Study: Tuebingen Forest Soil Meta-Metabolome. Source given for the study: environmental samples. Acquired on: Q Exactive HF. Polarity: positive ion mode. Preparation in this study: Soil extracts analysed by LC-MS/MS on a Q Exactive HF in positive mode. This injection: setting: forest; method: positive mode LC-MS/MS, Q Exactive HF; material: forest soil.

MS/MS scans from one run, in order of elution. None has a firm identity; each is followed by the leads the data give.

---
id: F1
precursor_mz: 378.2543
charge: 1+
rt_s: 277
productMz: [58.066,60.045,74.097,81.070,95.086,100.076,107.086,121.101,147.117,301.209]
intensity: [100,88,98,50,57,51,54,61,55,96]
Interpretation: Small ions: 107.086 C8H11+, 100.076 C5H10NO+, 95.086 C7H11+, 81.070 C6H9+, 74.097 C4H12N+.

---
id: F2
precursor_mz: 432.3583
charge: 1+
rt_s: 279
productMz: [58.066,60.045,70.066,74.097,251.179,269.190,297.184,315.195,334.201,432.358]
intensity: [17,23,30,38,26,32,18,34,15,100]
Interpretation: No annotation.

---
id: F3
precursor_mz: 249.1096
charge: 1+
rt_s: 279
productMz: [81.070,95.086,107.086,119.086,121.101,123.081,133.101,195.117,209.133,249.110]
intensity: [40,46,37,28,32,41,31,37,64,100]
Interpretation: Likely formula C12H18O4 ([M+Na]+, ion C12H18NaO4+). This ion alone may not settle the call.
Assigned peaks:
- m/z 249.110 C12H18NaO4+ precursor
- m/z 123.081 C8H11O+
- m/z 119.086 C9H11+
- m/z 107.086 C8H11+
- m/z 95.086 C7H11+
- m/z 81.070 C6H9+

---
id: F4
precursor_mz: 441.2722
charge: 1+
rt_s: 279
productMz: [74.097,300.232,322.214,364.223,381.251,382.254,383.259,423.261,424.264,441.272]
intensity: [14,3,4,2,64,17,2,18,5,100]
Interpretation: Best ion formula, uncertain: C24H38N2NaO4+. This ion alone may not settle the call.
Assigned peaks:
- m/z 441.272 C24H38N2NaO4+ precursor
- m/z 423.261 C24H36N2NaO3+
- m/z 381.251 C22H34N2NaO2+
- m/z 322.214 C20H29NNaO+
- m/z 300.232 C20H30NO+
- m/z 74.097 C4H12N+

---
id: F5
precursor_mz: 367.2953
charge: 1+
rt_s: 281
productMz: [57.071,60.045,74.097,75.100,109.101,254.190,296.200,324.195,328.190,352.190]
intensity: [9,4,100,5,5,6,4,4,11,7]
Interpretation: Best ion formula, uncertain: C21H39N2O3+.
Assigned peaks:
- m/z 254.190 C18H24N+
- m/z 109.101 C8H13+
- m/z 74.097 C4H12N+
- m/z 60.045 C2H6NO+
- m/z 57.071 C4H9+

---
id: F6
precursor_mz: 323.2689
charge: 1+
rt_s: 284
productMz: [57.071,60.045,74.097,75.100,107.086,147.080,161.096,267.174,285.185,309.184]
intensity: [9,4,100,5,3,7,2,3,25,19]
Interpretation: Small ions: 74.097 C4H12N+. Ranked ion formulas (unconfirmed): C19H35N2O2+ (score 0.30, explains 59%).

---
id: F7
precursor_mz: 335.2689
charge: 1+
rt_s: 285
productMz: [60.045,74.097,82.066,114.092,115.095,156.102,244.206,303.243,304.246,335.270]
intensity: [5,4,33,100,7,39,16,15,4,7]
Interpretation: Best ion formula, uncertain: C20H35N2O2+.
Assigned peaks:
- m/z 335.270 C20H35N2O2+ precursor
- m/z 303.243 C19H31N2O+
- m/z 244.206 C17H26N+
- m/z 156.102 C8H14NO2+
- m/z 114.092 C6H12NO+
- m/z 82.066 C5H8N+
- m/z 74.097 C4H12N+
- m/z 60.045 C2H6NO+

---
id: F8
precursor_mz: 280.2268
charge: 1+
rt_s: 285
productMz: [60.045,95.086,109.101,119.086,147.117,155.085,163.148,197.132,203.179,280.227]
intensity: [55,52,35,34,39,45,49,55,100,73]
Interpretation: Likely formula C17H29NO2 ([M+H]+, ion C17H30NO2+).
Assigned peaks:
- m/z 280.227 C17H30NO2+ precursor
- m/z 203.179 C15H23+
- m/z 163.148 C12H19+
- m/z 119.086 C9H11+
- m/z 109.101 C8H13+
- m/z 95.086 C7H11+
- m/z 60.045 C2H6NO+

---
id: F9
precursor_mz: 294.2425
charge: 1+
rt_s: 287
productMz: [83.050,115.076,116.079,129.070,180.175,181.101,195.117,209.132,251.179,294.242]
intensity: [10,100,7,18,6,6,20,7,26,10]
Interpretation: Best ion formula, uncertain: C18H32NO2+.
Assigned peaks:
- m/z 294.242 C18H32NO2+ precursor
- m/z 180.175 C12H22N+
- m/z 129.070 C10H9+
- m/z 115.076 C6H11O2+
- m/z 83.050 C5H7O+

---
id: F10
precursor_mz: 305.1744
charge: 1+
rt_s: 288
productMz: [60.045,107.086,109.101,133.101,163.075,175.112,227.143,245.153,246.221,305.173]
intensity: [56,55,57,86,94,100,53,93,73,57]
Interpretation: Mass differences fit C2H4O2 to 245.153. Small ions: 109.101 C8H13+, 107.086 C8H11+.

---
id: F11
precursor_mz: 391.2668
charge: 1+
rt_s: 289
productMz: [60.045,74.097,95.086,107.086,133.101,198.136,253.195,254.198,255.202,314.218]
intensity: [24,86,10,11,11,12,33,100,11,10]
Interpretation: Best ion formula, uncertain: C23H36NO4+. The selected precursor is its M+1 isotope peak.

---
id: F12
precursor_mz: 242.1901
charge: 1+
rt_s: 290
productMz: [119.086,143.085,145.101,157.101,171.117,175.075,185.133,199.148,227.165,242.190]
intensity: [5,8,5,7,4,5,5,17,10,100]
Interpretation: Best ion formula, uncertain: C17H24N+.
Assigned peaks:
- m/z 242.190 C17H24N+ precursor
- m/z 199.148 C15H19+
- m/z 143.085 C11H11+
- m/z 119.086 C9H11+

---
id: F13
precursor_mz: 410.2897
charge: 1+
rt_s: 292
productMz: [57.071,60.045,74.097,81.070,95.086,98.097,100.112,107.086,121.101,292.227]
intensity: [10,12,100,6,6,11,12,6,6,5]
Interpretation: Best ion formula, uncertain: C23H40NO5+.
Assigned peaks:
- m/z 292.227 C18H30NO2+
- m/z 107.086 C8H11+
- m/z 100.112 C6H14N+
- m/z 98.097 C6H12N+
- m/z 95.086 C7H11+
- m/z 81.070 C6H9+
- m/z 74.097 C4H12N+
- m/z 60.045 C2H6NO+
- m/z 57.071 C4H9+

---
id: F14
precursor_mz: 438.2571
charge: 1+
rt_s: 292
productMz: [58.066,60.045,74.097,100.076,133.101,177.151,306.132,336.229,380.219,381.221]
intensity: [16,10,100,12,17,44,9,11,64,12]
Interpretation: Small ions: 100.076 C5H10NO+.

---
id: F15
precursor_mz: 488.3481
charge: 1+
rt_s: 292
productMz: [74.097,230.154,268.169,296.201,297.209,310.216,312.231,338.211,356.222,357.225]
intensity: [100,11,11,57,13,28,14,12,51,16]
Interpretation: Best ion formula, uncertain: C28H46N3O4+.
Assigned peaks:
- m/z 356.222 C22H30NO3+
- m/z 310.216 C21H28NO+
- m/z 297.209 C20H27NO+•
- m/z 296.201 C20H26NO+
- m/z 268.169 C18H22NO+
- m/z 230.154 C15H20NO+
- m/z 74.097 C4H12N+
